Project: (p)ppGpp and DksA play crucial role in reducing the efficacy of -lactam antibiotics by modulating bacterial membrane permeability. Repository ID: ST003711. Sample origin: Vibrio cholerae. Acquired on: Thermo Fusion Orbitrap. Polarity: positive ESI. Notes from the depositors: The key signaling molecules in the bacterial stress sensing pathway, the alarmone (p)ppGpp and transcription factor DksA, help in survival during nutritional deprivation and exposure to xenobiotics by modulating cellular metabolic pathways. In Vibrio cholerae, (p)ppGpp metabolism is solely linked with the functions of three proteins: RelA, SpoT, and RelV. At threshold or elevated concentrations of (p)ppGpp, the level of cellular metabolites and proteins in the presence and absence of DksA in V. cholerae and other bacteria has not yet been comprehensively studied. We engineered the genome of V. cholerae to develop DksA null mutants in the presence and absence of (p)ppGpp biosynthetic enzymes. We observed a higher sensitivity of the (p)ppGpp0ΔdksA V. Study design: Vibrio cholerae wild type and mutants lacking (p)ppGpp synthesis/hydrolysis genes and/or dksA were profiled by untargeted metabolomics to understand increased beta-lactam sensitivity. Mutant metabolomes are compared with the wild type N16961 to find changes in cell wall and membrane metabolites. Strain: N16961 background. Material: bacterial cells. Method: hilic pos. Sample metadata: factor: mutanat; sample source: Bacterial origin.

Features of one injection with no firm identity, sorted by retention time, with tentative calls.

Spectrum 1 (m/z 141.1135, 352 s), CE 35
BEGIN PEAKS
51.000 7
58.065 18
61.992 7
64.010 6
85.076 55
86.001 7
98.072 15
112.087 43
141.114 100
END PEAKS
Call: [M+H]+ of C6H12N4, probably Methenamine, C1N2CN3CN1CN(C2)C3. Likely class: Diazinanes. (p = 0.87).
Assigned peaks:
58.065 = C3H8N+ (loss of C3H5N3)
85.076 = C4H9N2+ (loss of C2H4N2)
98.072 = C4H8N3+ (loss of C2H5N)
112.087 = C5H10N3+ (loss of CH3N)
141.114 = C6H13N4+ (precursor)
Ranked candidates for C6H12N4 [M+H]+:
Methenamine, C1N2CN3CN1CN(C2)C3 0.87
other 0.13

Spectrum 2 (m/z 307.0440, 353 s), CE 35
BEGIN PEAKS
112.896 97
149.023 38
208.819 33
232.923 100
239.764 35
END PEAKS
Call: Likely inorganic or metal-containing ion. (p = 0.65)

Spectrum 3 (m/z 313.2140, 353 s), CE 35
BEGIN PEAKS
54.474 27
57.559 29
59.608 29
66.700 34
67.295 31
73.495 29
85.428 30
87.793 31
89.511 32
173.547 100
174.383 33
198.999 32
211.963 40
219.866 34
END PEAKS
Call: Composition C16H34KO3+; not identified further. This ion alone may not settle the call. Some main peaks are unassigned, so the spectrum may be mixed.

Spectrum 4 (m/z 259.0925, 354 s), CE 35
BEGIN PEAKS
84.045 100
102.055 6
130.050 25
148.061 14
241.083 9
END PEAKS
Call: Tentatively Glu-glu, NC(CCC(=O)O)C(=O)NC(CCC(=O)O)C(=O)O or a related isomer (C10H16N2O7, [M+H-H2O]+). (p = 0.54).
Assigned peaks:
84.045 = C4H6NO+
102.055 = C4H8NO2+
130.050 = C5H8NO3+
148.061 = C5H10NO4+
241.083 = C10H13N2O5+ (loss of H2O)
Ranked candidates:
Glu-glu, NC(CCC(=O)O)C(=O)NC(CCC(=O)O)C(=O)O as [M+H-H2O]+ 0.54
PyroGlu-Glu, O=C(O)CCC(NC(=O)C1CCC(=O)N1)C(=O)O as [M+H]+ 0.17
.gamma.-Glutamyl-L-glutamic Acid, NC(CCC(=O)NC(CCC(=O)O)C(=O)O)C(=O)O as [M+H-H2O]+ 0.08
other 0.21

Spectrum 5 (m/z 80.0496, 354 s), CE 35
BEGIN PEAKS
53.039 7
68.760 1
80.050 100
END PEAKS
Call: Composition C5H6N+; not identified further. A better scan would help confirm this. (p = 0.97).
Assigned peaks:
53.039 = C4H5+ (loss of HCN)
80.050 = C5H6N+ (precursor)

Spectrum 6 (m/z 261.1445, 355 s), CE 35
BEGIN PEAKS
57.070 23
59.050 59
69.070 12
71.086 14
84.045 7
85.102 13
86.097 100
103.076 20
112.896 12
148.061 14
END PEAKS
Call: Ion C11H21N2O5+, likely [M+H]+ of C11H20N2O5; structure open. Likely class: Carboxylic acids and derivatives. (p = 0.89) The spectrum may be mixed.
Assigned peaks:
57.070 = C4H9+
59.050 = C3H7O+
69.070 = C5H9+
71.086 = C5H11+
84.045 = C4H6NO+
85.102 = C6H13+
86.097 = C5H12N+
103.076 = C5H11O2+
148.061 = C5H10NO4+
Ranked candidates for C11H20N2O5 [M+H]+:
Isoleucylglutamate, CCC(C)C(N)C(=O)NC(CCC(=O)O)C(=O)O 0.15
Leu-Glu, CC(C)CC(N)C(=O)NC(CCC(=O)O)C(=O)O 0.14
other 0.71

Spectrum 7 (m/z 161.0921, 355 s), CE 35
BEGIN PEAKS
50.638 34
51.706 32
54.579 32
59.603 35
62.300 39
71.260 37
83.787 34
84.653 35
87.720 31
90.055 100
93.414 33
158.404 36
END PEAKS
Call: Composition C6H13N2O3+; not identified further. A better scan would help confirm this. Some main peaks are unassigned, so the spectrum may be mixed.

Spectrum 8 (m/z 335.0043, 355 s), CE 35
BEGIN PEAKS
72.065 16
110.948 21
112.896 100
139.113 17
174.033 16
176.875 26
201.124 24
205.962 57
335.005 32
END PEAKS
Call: Likely inorganic or metal-containing ion. (p = 0.65)

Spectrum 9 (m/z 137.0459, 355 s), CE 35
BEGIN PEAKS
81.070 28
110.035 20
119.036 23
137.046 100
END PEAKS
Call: Composition C5H5N4O+; not identified further. (p = 1.00) The spectrum may be mixed.
Assigned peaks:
110.035 = C4H4N3O+ (loss of HCN)
119.036 = C5H3N4+ (loss of H2O)
137.046 = C5H5N4O+ (precursor)

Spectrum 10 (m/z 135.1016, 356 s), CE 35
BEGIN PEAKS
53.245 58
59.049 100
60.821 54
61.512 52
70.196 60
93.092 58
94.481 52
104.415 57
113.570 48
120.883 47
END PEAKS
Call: Ion C6H15O3+, likely [M+H]+ of C6H14O3; structure open. Some main peaks are unassigned, so the spectrum may be mixed.

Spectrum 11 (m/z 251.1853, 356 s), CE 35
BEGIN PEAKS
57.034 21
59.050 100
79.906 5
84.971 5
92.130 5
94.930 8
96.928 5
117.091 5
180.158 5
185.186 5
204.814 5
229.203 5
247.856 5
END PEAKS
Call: Tentatively Tetrapropylene glycol, CC(O)COC(C)COC(C)COC(C)CO (C12H26O5, [M+H]+). A better scan would help confirm this. (p = 0.59).
Assigned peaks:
57.034 = C3H5O+
59.050 = C3H7O+
117.091 = C6H13O2+
Ranked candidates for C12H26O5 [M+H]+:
Tetrapropylene glycol, CC(O)COC(C)COC(C)COC(C)CO 0.59
CC(O)COC(C)COCC(C)OCC(C)O 0.06
other 0.35

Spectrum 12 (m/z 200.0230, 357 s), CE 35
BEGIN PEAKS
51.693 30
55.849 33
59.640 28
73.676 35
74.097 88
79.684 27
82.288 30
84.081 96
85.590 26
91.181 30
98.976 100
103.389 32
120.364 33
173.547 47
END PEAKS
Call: Likely inorganic or metal-containing ion. A better scan would help confirm this. (p = 0.78)

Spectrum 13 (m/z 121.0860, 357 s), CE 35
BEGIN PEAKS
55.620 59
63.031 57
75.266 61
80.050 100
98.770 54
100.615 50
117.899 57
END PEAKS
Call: Best ion formula, uncertain: C5H13O3+. Some main peaks are unassigned, so the spectrum may be mixed.

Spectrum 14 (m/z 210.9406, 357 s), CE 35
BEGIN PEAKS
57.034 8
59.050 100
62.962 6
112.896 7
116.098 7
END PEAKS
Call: No confident match or formula.

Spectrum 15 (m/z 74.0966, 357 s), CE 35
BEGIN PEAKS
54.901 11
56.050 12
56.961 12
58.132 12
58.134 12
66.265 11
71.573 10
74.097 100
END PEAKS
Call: Best ion formula, uncertain: C4H12N+.

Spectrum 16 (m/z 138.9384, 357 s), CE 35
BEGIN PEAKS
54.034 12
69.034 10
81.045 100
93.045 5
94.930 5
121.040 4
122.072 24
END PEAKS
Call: Not annotated. The spectrum may be mixed.

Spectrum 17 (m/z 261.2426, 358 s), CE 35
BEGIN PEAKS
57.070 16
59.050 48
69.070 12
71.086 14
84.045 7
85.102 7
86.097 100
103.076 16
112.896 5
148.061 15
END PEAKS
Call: Unknown.

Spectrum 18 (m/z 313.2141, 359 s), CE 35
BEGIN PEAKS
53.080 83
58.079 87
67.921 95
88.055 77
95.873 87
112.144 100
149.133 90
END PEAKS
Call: Composition C16H34KO3+; not identified further. This ion alone may not settle the call. Some main peaks are unassigned, so the spectrum may be mixed.

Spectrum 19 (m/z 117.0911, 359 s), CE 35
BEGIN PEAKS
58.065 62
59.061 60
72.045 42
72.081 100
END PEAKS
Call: Best ion formula, uncertain: C6H13O2+. May be an in-source fragment. Some main peaks are unassigned, so the spectrum may be mixed.

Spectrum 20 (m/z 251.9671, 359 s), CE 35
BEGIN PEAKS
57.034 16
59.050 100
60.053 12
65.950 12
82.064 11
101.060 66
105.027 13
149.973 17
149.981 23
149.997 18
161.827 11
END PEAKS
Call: No annotation.

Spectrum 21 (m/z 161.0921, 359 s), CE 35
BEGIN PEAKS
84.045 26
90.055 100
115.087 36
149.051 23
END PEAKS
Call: Tentatively alanyl-L-alanine, CC(N)C(=O)NC(C)C(=O)O or a related isomer (C6H12N2O3, [M+H]+). Likely class: Carboxylic acids and derivatives. (p = 0.53).
Assigned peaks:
84.045 = C4H6NO+ (loss of C2H7NO2)
90.055 = C3H8NO2+ (loss of C3H5NO)
115.087 = C5H11N2O+ (loss of CH2O2)
Ranked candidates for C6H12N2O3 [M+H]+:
alanyl-L-alanine, CC(N)C(=O)NC(C)C(=O)O 0.53
2-[[2-(methylamino)acetyl]amino]propanoic acid, CNCC(=O)NC(C)C(=O)O 0.07
other 0.40

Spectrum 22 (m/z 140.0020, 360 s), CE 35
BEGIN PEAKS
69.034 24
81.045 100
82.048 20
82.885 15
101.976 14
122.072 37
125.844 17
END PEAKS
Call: Unassigned.

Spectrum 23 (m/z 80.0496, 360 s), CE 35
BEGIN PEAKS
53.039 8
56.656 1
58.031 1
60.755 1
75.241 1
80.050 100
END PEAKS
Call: Composition C5H6N+; not identified further. A better scan would help confirm this. (p = 0.98).
Assigned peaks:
53.039 = C4H5+ (loss of HCN)
80.050 = C5H6N+ (precursor)

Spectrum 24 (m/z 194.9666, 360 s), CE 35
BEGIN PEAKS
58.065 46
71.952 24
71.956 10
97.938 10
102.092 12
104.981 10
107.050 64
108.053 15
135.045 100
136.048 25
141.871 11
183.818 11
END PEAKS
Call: No annotation.

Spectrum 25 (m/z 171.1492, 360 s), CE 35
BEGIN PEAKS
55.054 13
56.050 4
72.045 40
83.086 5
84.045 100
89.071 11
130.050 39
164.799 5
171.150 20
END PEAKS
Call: Tentatively 3-Cyclohexyl-1,1-dimethylurea, CN(C)C(=O)NC1CCCCC1 (C9H18N2O, [M+H]+). (p = 0.51).
Assigned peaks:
55.054 = C4H7+
56.050 = C3H6N+
72.045 = C3H6NO+ (loss of C6H13N)
83.086 = C6H11+ (loss of C3H8N2O)
84.045 = C4H6NO+ (loss of C5H13N)
89.071 = C3H9N2O+ (loss of C6H10)
171.150 = C9H19N2O+ (precursor)
Ranked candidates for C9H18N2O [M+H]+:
3-Cyclohexyl-1,1-dimethylurea, CN(C)C(=O)NC1CCCCC1 0.51
other 0.49

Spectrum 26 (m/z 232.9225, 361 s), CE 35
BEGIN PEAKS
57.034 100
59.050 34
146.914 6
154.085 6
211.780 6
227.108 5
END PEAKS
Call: Unassigned. The spectrum may be mixed.

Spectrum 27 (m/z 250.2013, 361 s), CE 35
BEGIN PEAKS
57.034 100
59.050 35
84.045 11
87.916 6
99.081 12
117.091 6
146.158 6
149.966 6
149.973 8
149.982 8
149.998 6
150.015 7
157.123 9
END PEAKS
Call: Best ion formula, uncertain: C12H28NO4+. (p = 0.67) The spectrum may be mixed.
Assigned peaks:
57.034 = C3H5O+
59.050 = C3H7O+
99.081 = C6H11O+
117.091 = C6H13O2+
157.123 = C9H17O2+ (loss of C3H11NO2)
Ranked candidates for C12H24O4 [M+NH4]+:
C=CCOCC(C)OCC(C)OCC(C)O 0.30
2-[2-(2-prop-2-enoxypropoxy)propoxy]propan-1-ol, C=CCOC(C)COC(C)COC(C)CO 0.05
other 0.65

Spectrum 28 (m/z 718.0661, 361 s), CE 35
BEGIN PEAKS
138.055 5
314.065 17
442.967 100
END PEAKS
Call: Ion C20H31KN3O19P2+, likely [M+K]+ of C20H31N3O19P2; structure open. (p = 0.71).
Assigned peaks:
138.055 = C7H8NO2+
Ranked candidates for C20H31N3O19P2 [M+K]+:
UDP-N-acetylmuramic acid, CC(=O)NC1C(OP(=O)(O)OP(=O)(O)OCC2OC(n3ccc(=O)[nH]c3=O)C(O)C2O)OC(CO)C(O)C1OC(C)C(=O)O 0.22
other 0.78

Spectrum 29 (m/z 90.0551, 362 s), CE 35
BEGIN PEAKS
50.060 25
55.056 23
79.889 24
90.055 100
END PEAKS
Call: Composition C3H8NO2+; not identified further.
